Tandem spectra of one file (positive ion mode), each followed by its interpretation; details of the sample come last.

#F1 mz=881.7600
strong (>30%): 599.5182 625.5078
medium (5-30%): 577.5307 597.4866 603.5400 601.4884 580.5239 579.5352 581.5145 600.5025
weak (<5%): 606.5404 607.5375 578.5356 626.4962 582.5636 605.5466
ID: Best ion formula, uncertain: C55H102NaO6+. This scan alone may not settle the call. Observed at 1692 s.

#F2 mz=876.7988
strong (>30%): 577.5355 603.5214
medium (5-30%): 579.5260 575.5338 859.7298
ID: Best ion formula, uncertain: C55H106NO6+. Observed at 1693 s.

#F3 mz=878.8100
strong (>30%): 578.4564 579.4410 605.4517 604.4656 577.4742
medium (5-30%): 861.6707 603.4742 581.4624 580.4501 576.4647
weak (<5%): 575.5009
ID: Best ion formula, uncertain: C55H106NO6+. What was isolated is the M+2 isotope of that ion. Observed at 1693 s.

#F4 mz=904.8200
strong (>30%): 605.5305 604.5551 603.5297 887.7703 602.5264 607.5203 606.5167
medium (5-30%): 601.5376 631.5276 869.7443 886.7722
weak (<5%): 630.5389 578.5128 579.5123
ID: Best ion formula, uncertain: C57H108NO6+. What was isolated is the M+2 isotope of that ion. Observed at 1694 s.

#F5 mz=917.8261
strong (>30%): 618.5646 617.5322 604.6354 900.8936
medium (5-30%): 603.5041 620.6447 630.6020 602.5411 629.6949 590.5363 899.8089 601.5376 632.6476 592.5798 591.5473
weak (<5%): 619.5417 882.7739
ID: Best ion formula, uncertain: C57H109N2O6+. This ion alone may not settle the call. Observed at 1695 s.

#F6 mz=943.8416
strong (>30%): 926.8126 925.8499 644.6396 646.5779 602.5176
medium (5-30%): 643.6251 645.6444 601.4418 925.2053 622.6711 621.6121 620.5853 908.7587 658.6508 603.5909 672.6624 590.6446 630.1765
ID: Best ion formula, uncertain: C59H111N2O6+. This ion alone may not settle the call. Observed at 1698 s.

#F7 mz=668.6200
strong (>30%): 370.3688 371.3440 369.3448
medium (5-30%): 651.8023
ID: Best ion formula, uncertain: C41H82NO5+. This scan alone may not settle the call. Observed at 1699 s.

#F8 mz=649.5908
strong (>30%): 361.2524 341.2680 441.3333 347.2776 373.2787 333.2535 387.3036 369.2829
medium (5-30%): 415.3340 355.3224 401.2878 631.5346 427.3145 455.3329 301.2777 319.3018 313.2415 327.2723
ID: Best ion formula, uncertain: C45H77O2+. This scan alone may not settle the call. Much of the strong signal is not assigned to this ion. Observed at 1704 s.

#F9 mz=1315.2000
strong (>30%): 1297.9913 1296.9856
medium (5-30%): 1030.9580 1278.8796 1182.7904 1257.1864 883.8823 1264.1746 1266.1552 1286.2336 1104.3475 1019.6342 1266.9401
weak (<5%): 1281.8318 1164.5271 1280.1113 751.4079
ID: The ion is C90H156NO4+. This ion alone may not settle the call. Much of the strong signal is not assigned to this ion. Observed at 1710 s.

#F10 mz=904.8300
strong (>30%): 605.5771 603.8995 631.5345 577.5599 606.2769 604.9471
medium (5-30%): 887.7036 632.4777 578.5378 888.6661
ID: Best ion formula, uncertain: C57H110NO6+. Much of the strong signal is not assigned to this ion. Observed at 1711 s.

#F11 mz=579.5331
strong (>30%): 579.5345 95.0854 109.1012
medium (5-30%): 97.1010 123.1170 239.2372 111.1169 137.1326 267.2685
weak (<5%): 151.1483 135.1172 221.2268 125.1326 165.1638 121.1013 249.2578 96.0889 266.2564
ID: Best ion formula, uncertain: C37H71O4+. Observed at 1719 s.
Annotated peaks: 95.0854 = C7H11+ | 97.1010 = C7H13+ | 109.1012 = C8H13+ | 111.1169 = C8H15+ | 121.1013 = C9H13+ | 123.1170 = C9H15+ | 125.1326 = C9H17+ | 135.1172 = C10H15+ | 137.1326 = C10H17+ | 151.1483 = C11H19+ | 165.1638 = C12H21+ | 221.2268 = C16H29+ | 239.2372 = C16H31O+ | 249.2578 = C18H33+ | 267.2685 = C18H35O+ | 579.5345 = precursor

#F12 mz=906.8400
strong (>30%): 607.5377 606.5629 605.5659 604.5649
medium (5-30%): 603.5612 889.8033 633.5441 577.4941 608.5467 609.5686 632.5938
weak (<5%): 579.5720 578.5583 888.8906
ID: The ion is C57H110NO6+. What was isolated is the M+2 isotope of that ion. Observed at 1720 s.

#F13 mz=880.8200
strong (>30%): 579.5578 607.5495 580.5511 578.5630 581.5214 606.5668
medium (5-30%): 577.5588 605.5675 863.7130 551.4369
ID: Best ion formula, uncertain: C55H108NO6+. What was isolated is the M+2 isotope of that ion. Observed at 1723 s.

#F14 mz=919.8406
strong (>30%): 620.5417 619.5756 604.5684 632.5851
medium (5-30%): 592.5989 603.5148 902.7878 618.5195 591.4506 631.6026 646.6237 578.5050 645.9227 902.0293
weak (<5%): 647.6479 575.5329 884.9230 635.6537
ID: Best ion formula, uncertain: C57H111N2O6+. This ion alone may not settle the call. Observed at 1723 s.

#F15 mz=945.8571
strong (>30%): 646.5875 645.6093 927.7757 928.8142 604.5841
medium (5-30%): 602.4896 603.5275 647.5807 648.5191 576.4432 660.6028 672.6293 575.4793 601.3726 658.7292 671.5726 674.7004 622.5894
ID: Best ion formula, uncertain: C59H113N2O6+. This ion alone may not settle the call. Observed at 1723 s.

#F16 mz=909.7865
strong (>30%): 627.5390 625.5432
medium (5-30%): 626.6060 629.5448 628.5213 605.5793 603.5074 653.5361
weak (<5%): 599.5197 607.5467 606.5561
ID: The ion is C57H106NaO6+. This scan alone may not settle the call. Observed at 1725 s.

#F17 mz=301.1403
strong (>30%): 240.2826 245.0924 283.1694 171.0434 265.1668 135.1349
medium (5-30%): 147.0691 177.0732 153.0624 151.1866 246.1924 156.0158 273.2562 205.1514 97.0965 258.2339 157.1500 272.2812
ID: Best ion formula, uncertain: C16H22NaO4+. This scan alone may not settle the call. Much of the strong signal is not assigned to this ion. Observed at 1727 s.

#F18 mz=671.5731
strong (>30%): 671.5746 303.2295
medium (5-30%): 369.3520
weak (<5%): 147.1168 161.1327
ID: Tentatively the lipid CE 18:2 (C45H76O2, [M+Na]+). Observed at 1732 s.
Annotated peaks: 147.1168 = C11H15+ | 161.1327 = C12H17+ | 303.2295 = C18H32NaO2+ | 369.3520 = C27H45+ | 671.5746 = precursor

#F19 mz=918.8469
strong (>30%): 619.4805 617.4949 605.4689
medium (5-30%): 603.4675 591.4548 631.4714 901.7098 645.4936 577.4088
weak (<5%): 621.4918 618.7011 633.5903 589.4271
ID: Best ion formula, uncertain: C58H112NO6+. Much of the strong signal is not assigned to this ion. Observed at 1732 s.

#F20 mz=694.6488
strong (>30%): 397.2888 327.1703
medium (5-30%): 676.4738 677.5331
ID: Best ion formula, uncertain: C47H84NO2+. This scan alone may not settle the call. Much of the strong signal is not assigned to this ion. Observed at 1733 s.

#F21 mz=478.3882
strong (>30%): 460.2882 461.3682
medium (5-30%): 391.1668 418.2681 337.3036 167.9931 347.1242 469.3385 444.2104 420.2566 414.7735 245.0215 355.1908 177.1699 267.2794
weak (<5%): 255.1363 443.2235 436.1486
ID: Best ion formula, uncertain: C29H52NO4+. This scan alone may not settle the call. Much of the strong signal is not assigned to this ion. Observed at 1736 s.

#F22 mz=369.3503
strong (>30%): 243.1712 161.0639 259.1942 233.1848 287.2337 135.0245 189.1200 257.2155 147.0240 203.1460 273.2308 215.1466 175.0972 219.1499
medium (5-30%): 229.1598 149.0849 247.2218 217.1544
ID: Best ion formula, uncertain: C27H45+. This scan alone may not settle the call. Much of the strong signal is not assigned to this ion. Observed at 1741 s.

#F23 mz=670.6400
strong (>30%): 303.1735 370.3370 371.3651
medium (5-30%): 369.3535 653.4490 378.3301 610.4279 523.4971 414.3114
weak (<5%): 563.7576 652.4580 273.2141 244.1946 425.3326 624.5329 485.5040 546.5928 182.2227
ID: Best ion formula, uncertain: C45H82NO2+. What was isolated is the M+2 isotope of that ion. Observed at 1742 s.

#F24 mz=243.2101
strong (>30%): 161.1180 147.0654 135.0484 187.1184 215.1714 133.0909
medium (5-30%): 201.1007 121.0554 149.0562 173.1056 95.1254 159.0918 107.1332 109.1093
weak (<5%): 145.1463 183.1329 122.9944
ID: The ion is C18H27+. This scan alone may not settle the call. Much of the strong signal is not assigned to this ion. Observed at 1745 s.

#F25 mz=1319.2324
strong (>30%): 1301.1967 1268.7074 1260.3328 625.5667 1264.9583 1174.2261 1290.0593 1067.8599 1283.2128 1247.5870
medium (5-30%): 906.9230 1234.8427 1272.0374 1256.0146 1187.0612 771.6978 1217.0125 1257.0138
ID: Best ion formula, uncertain: C90H160NO4+. This ion alone may not settle the call. Observed at 1748 s.

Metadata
Mass spectrometer: LTQ Velos ETD
Preparation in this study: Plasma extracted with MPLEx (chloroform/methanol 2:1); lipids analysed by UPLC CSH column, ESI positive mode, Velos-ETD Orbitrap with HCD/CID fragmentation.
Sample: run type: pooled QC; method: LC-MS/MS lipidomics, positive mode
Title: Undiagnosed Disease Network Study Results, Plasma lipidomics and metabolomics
